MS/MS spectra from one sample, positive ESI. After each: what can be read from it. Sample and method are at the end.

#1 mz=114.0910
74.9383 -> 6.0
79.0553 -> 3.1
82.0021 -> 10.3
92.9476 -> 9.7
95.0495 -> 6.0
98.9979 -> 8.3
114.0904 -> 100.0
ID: Ion formula C6H12NO+; adduct and structure open. Retention 503 s.

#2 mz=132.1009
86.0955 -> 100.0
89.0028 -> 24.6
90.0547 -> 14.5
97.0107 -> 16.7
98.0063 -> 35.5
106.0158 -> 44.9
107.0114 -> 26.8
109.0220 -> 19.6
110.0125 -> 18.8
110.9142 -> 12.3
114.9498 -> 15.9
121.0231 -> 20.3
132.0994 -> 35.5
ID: Tentative composition C6H14NO2+. This scan alone may not settle the call. Some main peaks are unassigned, so the spectrum may be mixed. Retention 509 s.

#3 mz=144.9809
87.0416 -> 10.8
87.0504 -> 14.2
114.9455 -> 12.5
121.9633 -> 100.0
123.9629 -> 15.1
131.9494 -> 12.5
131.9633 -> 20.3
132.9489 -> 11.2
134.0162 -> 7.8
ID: Tentative composition C2H7ClO3P+. This scan alone may not settle the call. Some main peaks are unassigned, so the spectrum may be mixed. Retention 510 s.

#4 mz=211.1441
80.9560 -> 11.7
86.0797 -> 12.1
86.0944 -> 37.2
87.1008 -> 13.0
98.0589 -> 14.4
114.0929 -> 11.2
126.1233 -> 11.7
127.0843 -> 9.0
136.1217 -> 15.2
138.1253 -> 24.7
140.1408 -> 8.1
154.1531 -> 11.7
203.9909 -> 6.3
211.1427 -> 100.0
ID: Ion formula C11H19N2O2+; adduct and structure open. Some main peaks are unassigned, so the spectrum may be mixed. Retention 518 s.

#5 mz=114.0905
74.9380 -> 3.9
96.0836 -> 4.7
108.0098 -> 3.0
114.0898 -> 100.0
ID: Ion formula C6H12NO+; adduct and structure open. This scan alone may not settle the call. Retention 524 s.

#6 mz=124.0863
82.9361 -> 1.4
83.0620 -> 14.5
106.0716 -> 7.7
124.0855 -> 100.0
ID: Tentative composition C6H10N3+. Retention 531 s.

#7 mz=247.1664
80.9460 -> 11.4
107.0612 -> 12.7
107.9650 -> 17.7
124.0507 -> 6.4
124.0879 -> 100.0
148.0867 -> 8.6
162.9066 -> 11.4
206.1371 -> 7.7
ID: Tentative composition C12H19N6+. This scan alone may not settle the call. Retention 535 s.

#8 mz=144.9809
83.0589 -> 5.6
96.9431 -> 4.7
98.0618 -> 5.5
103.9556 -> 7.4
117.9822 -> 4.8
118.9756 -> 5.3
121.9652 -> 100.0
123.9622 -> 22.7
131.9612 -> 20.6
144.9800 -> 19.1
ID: Likely inorganic or metal-containing ion. Retention 550 s.

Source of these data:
Source given for the study: Homo sapiens
Instrument: maXis
Study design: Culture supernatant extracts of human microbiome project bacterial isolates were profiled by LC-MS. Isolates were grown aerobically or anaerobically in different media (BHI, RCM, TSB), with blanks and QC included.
Sample: method: C18 reverse phase, positive ESI, maXis Impact HD; setting: anaerobic; material: culture supernatant; strain: Propionibacterium acnes HL037PA1; medium: reinforced clostridial medium; extract: SPE, 100% methanol elution
Dataset: HMP cultures full set
